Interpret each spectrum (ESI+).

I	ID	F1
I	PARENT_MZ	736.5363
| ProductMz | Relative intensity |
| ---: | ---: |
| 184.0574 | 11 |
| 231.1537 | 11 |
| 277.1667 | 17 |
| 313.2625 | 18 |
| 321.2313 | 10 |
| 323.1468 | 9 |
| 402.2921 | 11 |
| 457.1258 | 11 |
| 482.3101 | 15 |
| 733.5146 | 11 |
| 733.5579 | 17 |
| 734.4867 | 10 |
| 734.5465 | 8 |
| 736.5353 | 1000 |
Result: Likely the lipid HexCer 34:2;O3 (C40H75NO9, [M+Na]+). Another ion of the same compound would help confirm this. Observed at 498 s.
Assigned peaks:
- 184.0574 = C6H11NNaO4+
- 736.5353 = C40H75NNaO9+ precursor

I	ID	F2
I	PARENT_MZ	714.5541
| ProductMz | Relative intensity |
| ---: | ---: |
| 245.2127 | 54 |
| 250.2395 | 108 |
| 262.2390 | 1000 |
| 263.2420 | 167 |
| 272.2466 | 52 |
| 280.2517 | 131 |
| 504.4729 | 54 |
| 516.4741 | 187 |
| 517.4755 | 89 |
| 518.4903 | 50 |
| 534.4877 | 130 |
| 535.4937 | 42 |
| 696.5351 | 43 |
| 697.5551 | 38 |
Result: A weak lead: HexCer 34:2;O3, C40H75NO9, [M+H]+. Observed at 495 s.
Assigned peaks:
- 245.2127 = C14H29O3+
- 262.2390 = C14H32NO3+
- 504.4729 = C33H62NO2+
- 516.4741 = C34H62NO2+
- 518.4903 = C34H64NO2+
- 534.4877 = C34H64NO3+
- 696.5351 = C40H74NO8+ (loss of H2O)

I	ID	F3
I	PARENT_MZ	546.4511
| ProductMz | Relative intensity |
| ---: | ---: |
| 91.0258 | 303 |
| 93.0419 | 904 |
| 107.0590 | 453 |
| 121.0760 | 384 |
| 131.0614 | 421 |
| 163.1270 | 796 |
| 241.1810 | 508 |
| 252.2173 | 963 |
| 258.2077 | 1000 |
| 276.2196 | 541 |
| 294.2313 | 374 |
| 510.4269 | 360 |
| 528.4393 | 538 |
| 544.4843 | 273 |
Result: Precursor loses H2O to 528.4393, 2 H2O to 510.4269. Observed at 492 s.

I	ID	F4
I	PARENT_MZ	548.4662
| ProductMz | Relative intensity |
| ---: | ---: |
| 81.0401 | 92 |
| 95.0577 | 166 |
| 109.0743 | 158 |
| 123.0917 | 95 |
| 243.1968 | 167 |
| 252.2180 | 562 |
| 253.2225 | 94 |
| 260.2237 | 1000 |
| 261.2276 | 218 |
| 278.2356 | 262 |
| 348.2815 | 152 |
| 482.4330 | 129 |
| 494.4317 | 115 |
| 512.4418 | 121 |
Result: Precursor loses 2 H2O to 512.4418, 3 H2O to 494.4317. Observed at 509 s.

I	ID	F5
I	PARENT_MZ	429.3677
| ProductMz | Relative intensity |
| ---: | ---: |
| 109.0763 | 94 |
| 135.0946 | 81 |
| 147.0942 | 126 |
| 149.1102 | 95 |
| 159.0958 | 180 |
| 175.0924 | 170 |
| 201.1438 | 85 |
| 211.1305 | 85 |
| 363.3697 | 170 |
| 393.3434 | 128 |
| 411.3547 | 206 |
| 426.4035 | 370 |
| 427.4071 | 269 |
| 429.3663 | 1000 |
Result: Precursor loses H2O to 411.3547, 2 H2O to 393.3434. Observed at 495 s.

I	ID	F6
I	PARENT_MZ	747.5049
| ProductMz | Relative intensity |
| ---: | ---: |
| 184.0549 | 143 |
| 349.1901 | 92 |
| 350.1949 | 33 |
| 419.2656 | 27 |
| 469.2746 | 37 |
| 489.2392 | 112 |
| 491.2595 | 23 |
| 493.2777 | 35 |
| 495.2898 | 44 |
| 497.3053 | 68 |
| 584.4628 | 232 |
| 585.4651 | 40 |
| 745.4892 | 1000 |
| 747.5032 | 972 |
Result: Ion formula probably C41H72NaO10+. Observed at 521 s.

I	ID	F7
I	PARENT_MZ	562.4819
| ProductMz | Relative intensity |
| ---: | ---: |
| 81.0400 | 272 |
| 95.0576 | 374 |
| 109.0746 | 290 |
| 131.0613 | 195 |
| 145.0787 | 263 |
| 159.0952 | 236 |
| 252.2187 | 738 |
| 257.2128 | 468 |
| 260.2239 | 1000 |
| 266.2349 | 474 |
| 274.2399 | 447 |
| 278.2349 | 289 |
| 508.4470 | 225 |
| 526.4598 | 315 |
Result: Precursor loses 2 H2O to 526.4598, 3 H2O to 508.4470. Observed at 521 s.

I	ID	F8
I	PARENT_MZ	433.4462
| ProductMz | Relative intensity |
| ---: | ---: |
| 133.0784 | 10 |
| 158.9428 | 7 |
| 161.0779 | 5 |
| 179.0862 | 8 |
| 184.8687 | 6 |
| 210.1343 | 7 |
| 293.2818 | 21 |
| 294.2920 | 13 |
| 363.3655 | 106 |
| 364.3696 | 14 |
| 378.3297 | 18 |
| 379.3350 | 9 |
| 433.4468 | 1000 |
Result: Tentative formulas, best first: C30H57O+ (55% of fragment height). Observed at 505 s.

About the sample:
Source: Cyanobacteria
Acquired on: maXis
This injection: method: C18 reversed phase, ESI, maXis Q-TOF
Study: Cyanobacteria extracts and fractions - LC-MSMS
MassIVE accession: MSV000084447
